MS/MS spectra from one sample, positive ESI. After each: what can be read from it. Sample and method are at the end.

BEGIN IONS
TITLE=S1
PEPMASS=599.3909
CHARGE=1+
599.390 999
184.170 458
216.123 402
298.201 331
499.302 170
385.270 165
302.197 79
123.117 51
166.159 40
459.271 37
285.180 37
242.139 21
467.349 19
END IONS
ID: Fragments with one fitting formula: 166.159 C11H20N+, 123.117 C9H15+. Candidate ion formulas, none certain: C31H55N2O9+ (98% of fragment height). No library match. Eluted at 9.9 min.

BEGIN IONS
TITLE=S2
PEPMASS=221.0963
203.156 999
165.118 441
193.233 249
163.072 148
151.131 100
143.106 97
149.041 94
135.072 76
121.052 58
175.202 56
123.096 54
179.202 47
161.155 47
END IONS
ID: Composition C16H13O+; not identified further. A better scan would help confirm this. Some main peaks are unassigned, so the spectrum may be mixed. Eluted at 9.9 min.

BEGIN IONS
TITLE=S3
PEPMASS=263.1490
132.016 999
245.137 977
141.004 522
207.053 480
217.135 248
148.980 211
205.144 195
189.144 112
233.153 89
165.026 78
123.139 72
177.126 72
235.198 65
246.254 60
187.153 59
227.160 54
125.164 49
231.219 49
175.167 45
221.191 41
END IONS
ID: Tentative composition C12H23O6+. This ion alone may not settle the call. Some main peaks are unassigned, so the spectrum may be mixed. Eluted at 10.0 min.

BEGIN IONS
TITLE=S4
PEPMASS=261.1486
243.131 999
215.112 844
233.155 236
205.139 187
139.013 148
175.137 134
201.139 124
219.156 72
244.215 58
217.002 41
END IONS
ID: Composition C16H21O3+; not identified further. A better scan would help confirm this. Some main peaks are unassigned, so the spectrum may be mixed. Eluted at 10.1 min.

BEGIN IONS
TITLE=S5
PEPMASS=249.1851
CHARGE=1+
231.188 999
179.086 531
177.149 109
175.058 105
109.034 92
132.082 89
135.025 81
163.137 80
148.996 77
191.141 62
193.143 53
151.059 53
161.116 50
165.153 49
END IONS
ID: Composition C16H25O2+; not identified further. A better scan would help confirm this. Some main peaks are unassigned, so the spectrum may be mixed. Eluted at 10.2 min.

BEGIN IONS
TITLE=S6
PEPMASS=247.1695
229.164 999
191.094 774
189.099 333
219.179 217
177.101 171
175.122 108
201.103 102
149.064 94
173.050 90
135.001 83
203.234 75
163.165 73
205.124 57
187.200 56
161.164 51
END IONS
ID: Composition C16H23O2+; not identified further. A better scan would help confirm this. Some main peaks are unassigned, so the spectrum may be mixed. Eluted at 10.2 min.

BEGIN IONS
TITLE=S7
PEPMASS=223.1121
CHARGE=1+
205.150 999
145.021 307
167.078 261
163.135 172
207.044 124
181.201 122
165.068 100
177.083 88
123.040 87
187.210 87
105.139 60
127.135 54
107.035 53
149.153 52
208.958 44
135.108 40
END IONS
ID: Composition C16H15O+; not identified further. A better scan would help confirm this. Some main peaks are unassigned, so the spectrum may be mixed. Eluted at 10.2 min.

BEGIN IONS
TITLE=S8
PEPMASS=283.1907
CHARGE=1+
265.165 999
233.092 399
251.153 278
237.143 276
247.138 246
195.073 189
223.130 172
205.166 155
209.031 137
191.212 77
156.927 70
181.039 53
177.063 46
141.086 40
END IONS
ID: Tentative composition C16H27O4+. A better scan would help confirm this. Some main peaks are unassigned, so the spectrum may be mixed. Eluted at 10.3 min.

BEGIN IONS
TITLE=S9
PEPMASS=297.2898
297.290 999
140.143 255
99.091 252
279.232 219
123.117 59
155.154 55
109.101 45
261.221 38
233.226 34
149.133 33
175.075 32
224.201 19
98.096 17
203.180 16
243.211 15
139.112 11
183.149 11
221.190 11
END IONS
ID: C18H37N2O+; most likely C18H36N2O as [M+H]+. No structure assigned. Eluted at 10.7 min.
Peak assignments: 98.096 = C6H12N+ | 99.091 = C5H11N2+ | 109.101 = C8H13+ | 123.117 = C9H15+ | 139.112 = C9H15O+ | 140.143 = C9H18N+ | 149.133 = C11H17+ | 155.154 = C9H19N2+ | 183.149 = C10H19N2O+ | 224.201 = C14H26NO+ (C4H11N lost) | 233.226 = C17H29+ (CH8N2O lost) | 297.290 = C18H37N2O+ (precursor)
Ranked candidates for C18H36N2O [M+H]+: N-(2,2,6,6-tetramethylpiperidin-4-yl)nonanamide, CCCCCCCCC(=O)NC1CC(C)(C)NC(C)(C)C1, p=16% | CC1(C)CC(OC2CC(C)(C)NC(C)(C)C2)CC(C)(C)N1, p=14% | CC1(C)CCCC(C)(C)N1N1C(C)(C)CC(O)CC1(C)C, p=10% | none of these, p=60%

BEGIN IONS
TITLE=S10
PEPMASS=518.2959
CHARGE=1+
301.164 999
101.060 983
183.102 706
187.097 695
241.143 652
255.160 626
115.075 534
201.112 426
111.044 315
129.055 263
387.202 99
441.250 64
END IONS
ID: C25H44NO10+; most likely C25H40O10 as [M+NH4]+. No structure assigned. Eluted at 10.7 min.
Peak assignments: 101.060 = C5H9O2+ | 111.044 = C6H7O2+ | 115.075 = C6H11O2+ | 129.055 = C6H9O3+ | 183.102 = C10H15O3+ | 187.097 = C9H15O4+ | 201.112 = C10H17O4+ | 241.143 = C13H21O4+ | 255.160 = C14H23O4+ | 301.164 = C15H25O6+ | 387.202 = C19H31O8+ | 441.250 = C23H37O8+ (C2H7NO2 lost)

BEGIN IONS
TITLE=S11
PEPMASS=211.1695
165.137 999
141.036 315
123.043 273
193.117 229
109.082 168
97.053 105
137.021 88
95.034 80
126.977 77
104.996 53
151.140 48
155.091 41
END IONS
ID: Composition C13H23O2+; not identified further. A better scan would help confirm this. Some main peaks are unassigned, so the spectrum may be mixed. Eluted at 10.8 min.

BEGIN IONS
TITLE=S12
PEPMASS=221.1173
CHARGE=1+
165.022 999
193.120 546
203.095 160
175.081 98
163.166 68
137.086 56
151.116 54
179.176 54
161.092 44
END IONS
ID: Composition C13H17O3+; not identified further. A better scan would help confirm this. Some main peaks are unassigned, so the spectrum may be mixed. Eluted at 10.9 min.

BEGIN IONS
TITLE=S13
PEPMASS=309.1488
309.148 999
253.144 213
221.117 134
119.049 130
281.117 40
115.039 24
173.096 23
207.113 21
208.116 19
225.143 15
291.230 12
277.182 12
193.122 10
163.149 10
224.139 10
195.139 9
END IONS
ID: Tentative composition C20H21O3+. This ion alone may not settle the call. Eluted at 11.1 min.
Peak assignments: 115.039 = C5H7O3+ | 119.049 = C8H7O+ | 173.096 = C12H13O+ | 193.122 = C12H17O2+ | 221.117 = C13H17O3+ (C7H4 lost) | 281.117 = C18H17O3+ (C2H4 lost) | 309.148 = C20H21O3+ (precursor)

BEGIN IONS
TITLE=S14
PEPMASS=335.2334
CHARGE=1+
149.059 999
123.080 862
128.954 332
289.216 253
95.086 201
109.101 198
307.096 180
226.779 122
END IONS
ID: Fragments with one fitting formula: 123.080 C8H11O+, 109.101 C8H13+, 95.086 C7H11+. No confident formula. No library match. Eluted at 11.2 min.

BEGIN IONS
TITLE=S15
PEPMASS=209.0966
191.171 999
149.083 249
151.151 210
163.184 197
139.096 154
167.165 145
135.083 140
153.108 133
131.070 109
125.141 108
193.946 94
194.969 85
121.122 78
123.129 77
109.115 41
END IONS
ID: Composition C15H13O+; not identified further. A better scan would help confirm this. Some main peaks are unassigned, so the spectrum may be mixed. Eluted at 11.4 min.

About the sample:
Sample origin: Homo sapiens
Mass spectrometer: LTQ Orbitrap Velos
Sample metadata: material: primary lung fibroblasts; method: lipidomics LC-MS/MS, positive mode, HSS T3, LTQ Orbitrap Velos; treatment: icMERS-CoV infection; time: 48 h
Data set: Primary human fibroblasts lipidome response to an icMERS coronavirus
